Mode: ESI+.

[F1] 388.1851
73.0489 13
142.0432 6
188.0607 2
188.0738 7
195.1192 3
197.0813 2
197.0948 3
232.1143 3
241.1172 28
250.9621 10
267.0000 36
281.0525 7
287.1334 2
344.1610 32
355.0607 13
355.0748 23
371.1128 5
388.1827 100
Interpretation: The ion is C18H27N3NaO5+. Another ion of the same compound would help confirm this. RT = 8.5 min

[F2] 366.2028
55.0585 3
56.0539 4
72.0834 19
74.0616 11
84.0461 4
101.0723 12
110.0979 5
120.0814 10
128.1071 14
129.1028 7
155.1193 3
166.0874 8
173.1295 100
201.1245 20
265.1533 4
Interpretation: [M+H]+ of C18H27N3O5; a weak lead is Thr-Val-Phe, CC(C)C(NC(=O)C(N)C(C)O)C(=O)NC(Cc1ccccc1)C(=O)O or something close to it. Class: Polypeptides. Confidence 0.53. RT = 8.6 min.
Candidates for C18H27N3O5 [M+H]+, with the chance of each: Thr-Val-Phe, CC(C)C(NC(=O)C(N)C(C)O)C(=O)NC(Cc1ccccc1)C(=O)O, p=53%; not listed, p=47%
Annotated peaks: 265.1533 C14H21N2O3+; 201.1245 C9H17N2O3+; 173.1295 C8H17N2O2+; 166.0874 C9H12NO2+; 129.1028 C6H13N2O+; 128.1071 C7H14NO+; 120.0814 C8H10N+; 101.0723 C4H9N2O+

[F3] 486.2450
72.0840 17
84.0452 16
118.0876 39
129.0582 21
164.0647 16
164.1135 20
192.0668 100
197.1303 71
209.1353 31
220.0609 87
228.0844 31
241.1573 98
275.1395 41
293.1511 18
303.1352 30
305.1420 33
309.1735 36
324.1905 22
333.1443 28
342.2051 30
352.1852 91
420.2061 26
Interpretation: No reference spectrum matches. Formula: undetermined. Fragments with one fitting formula: 118.0876 C5H12NO2+, 84.0452 C4H6NO+. Often a marker: 84.0452 (glutamate or glutamine fragment); isomers are possible. RT = 8.6 min

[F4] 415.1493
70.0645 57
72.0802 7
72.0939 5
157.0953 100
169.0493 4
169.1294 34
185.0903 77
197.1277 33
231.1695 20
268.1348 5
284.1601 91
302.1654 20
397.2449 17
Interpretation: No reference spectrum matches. Formula: undetermined. Fragments with one fitting formula: 72.0802 C4H10N+, 70.0645 C4H8N+. Often a marker: 70.0645 (proline immonium); isomers are possible. RT = 8.6 min

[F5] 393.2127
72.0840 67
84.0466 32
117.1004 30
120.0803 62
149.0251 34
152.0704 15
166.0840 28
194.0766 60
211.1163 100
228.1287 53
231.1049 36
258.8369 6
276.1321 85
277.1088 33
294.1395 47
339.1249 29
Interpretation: [M+H]+ of C19H28N4O5; a weak lead is Val-Gln-Phe, CC(C)C(N)C(=O)NC(CCC(N)=O)C(=O)NC(Cc1ccccc1)C(=O)O or something close to it. This scan alone may not settle the call. Confidence 0.60. RT = 8.6 min.
Candidates for C19H28N4O5 [M+H]+, with the chance of each: Val-Gln-Phe, CC(C)C(N)C(=O)NC(CCC(N)=O)C(=O)NC(Cc1ccccc1)C(=O)O, p=60%; not listed, p=40%
Annotated peaks: 231.1049 C17H13N+•; 194.0766 C5H12N3O5+; 152.0704 C8H10NO2+; 120.0803 C8H10N+

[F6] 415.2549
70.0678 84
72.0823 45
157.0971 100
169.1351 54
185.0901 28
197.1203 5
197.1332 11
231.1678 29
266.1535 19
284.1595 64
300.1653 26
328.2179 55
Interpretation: The ion is C19H35N4O6+. This scan alone may not settle the call. RT = 8.6 min

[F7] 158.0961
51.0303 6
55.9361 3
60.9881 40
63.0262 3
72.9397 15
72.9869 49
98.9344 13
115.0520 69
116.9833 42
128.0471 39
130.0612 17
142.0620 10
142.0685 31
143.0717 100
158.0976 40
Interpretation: The ion is C11H12N+. Some main peaks are unassigned, so the spectrum may be mixed. RT = 8.6 min

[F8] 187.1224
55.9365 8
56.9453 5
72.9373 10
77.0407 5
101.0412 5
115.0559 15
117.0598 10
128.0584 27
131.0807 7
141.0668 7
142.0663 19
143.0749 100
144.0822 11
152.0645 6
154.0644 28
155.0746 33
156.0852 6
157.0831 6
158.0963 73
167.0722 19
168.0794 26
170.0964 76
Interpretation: The ion is C12H15N2+. This scan alone may not settle the call. Some main peaks are unassigned, so the spectrum may be mixed. RT = 8.6 min

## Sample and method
Source given for the study: vinegar
Mass spectrometer: Agilent 5977B,  TripleTOF5600
Material: commercial vinegar
Data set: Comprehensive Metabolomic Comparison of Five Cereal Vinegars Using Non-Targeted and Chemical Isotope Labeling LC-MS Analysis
